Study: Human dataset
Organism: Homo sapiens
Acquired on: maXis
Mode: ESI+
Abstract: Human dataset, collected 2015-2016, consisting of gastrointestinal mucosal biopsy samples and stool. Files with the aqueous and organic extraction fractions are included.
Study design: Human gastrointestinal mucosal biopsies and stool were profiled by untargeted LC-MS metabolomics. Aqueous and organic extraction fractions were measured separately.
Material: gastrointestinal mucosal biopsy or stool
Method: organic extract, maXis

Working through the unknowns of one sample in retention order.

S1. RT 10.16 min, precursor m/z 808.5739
146.980 999
147.983 43
164.989 28
184.071 730
465.232 40
541.382 36
603.528 247
604.531 113
625.509 591
626.512 265
627.515 64
629.468 37
665.370 42
724.443 78
749.500 558 C39H74O11P+
750.504 274
751.504 67
808.574 664 C42H83NO11P+ precursor
Annotation?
Best ion formula, uncertain: C42H83NO11P+. A better scan would help confirm this. Confidence 0.70.
Possible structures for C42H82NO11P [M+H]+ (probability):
0.28 CCCCCCCCCCCCCCCC(=O)OCC(COP(=O)([O-])OCC[N+](C)(C)C)OC(=O)CCCCCCCC1OOC(CCCCCCCC)O1
0.72 something else

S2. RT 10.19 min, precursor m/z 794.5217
146.980 95
184.071 999
185.075 106
186.075 35
611.458 857
612.460 318
613.466 101
655.560 33
735.448 465
736.452 249 C38H68NNaO9P+
737.457 77
738.462 20
780.545 21
794.521 249 C42H78NNaO9P+ precursor
Which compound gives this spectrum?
Best ion formula, uncertain: C42H78NNaO9P+. A better scan would help confirm this. Confidence 0.62.

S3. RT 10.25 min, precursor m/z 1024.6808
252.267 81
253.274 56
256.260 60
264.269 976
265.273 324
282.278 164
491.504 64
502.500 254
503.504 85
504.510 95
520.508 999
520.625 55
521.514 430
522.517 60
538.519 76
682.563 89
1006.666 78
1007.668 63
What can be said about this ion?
Composition C52H98NO18+; not identified further. Much of the strong signal is not assigned to this ion.

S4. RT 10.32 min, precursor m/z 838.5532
146.981 127
184.073 999
565.384 99 C29H58O8P+
567.405 93
637.478 60
651.534 64
653.471 66
655.491 205
655.560 76
656.490 63
689.379 90
691.388 64
748.448 109
750.463 145 C41H69NO9P+
779.486 104 C43H72O10P+
780.486 67 C42H71NO10P+
835.590 62
838.553 112 C46H81NO10P+ precursor
Identity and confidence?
Probably PC 38:6;O2, C46H80NO10P, as [M+H]+. Confidence 0.76.

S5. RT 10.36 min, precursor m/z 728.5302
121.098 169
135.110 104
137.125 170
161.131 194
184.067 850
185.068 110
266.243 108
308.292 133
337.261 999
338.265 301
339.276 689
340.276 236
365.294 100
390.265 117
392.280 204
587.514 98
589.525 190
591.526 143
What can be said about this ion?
Not annotated.

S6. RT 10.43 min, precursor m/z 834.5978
146.982 304
184.073 999
186.079 53
208.003 95
439.344 56
637.487 55 C41H65O5+
649.510 75 C36H74O7P+
651.530 273
652.536 113
652.599 54 C44H78NO2+
653.541 60
655.489 287
775.524 131 C45H76O8P+
776.528 53
776.597 82
779.489 120
832.574 73
834.596 200 C48H85NO8P+ precursor
What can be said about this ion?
Tentatively the lipid PC 40:6 (C48H84NO8P, [M+H]+). A better scan would help confirm this. Confidence 0.62.

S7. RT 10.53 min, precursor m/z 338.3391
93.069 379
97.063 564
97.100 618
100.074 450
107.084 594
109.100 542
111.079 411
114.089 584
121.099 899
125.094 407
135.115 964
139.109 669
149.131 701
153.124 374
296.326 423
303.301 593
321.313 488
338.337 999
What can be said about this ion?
Mass differences fit NH3 to 321.313, H2O + NH3 to 303.301. Low-mass fragments fit 97.100 C7H13+.

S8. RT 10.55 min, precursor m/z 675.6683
111.115 35
121.099 42
128.105 37
135.115 78 C10H15+
139.110 34
142.121 40
149.130 55
156.136 37
170.152 43
184.168 39
191.176 39
254.246 35
268.260 41
303.301 146 C17H39N2O2+
321.312 264
322.315 56
338.338 999 C22H44NO+
339.342 255
What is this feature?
Probably FA 22:1 amide, C22H43NO, as [2M+H]+. Another ion of the same compound would help confirm this. Confidence 0.80.

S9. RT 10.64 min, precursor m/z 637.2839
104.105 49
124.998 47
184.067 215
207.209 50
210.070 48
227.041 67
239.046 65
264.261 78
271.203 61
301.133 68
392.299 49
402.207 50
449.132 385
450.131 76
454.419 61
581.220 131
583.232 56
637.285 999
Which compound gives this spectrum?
Mass differences fit C4H8 to 581.220.

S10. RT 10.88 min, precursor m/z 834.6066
146.983 718 C4H4O4P+
184.075 999
185.079 68
186.078 58
491.262 64
629.557 195
630.556 93
649.523 75 C43H69O4+
651.540 536
652.539 217
653.551 107
773.516 60
775.532 380 C45H76O8P+
776.535 188
776.599 62
777.531 98
832.598 49
834.606 550 C48H85NO8P+ precursor
Annotation?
Tentatively the lipid PC 40:6 (C48H84NO8P, [M+H]+). A better scan would help confirm this. Confidence 0.63.

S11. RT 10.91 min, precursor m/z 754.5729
109.102 80 C8H13+
135.117 67 C10H15+
146.983 139 C4H4O4P+
184.073 999
185.076 94
186.077 78
294.317 92 C20H40N+
307.302 143
361.275 441 C23H37O3+
362.278 142
363.289 496 C23H39O3+
364.259 75 C18H39NO4P+
364.294 144
365.299 87
392.293 188
466.319 68
573.486 92 C37H65O4+
613.553 74 C41H73O3+
Identity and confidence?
Best ion formula, uncertain: C43H81NO7P+. Likely class: Glycerophospholipids. Confidence 0.72.

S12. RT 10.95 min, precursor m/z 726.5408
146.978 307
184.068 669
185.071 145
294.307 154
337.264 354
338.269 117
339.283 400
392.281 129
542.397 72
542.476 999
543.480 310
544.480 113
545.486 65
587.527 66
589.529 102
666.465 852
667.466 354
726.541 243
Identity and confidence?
Best ion formula, uncertain: C39H78NNaO7P+. Another ion of the same compound would help confirm this.

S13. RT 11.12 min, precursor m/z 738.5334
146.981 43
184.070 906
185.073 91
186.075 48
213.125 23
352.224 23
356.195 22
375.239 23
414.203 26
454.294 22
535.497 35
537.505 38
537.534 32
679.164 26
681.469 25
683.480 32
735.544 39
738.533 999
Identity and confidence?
Tentative formulas, best first: C40H78NNaO7P+, score 0.08.

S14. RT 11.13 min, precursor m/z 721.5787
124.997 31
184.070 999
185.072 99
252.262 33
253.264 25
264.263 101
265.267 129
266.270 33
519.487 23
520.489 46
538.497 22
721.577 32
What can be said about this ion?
Best ion formula, uncertain: C39H82N2O7P+.

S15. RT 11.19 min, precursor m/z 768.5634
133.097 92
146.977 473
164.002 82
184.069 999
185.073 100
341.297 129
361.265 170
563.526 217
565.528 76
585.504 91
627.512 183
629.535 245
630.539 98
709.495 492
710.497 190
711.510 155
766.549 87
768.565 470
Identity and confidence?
Mass differences fit C3H9N to 709.495.
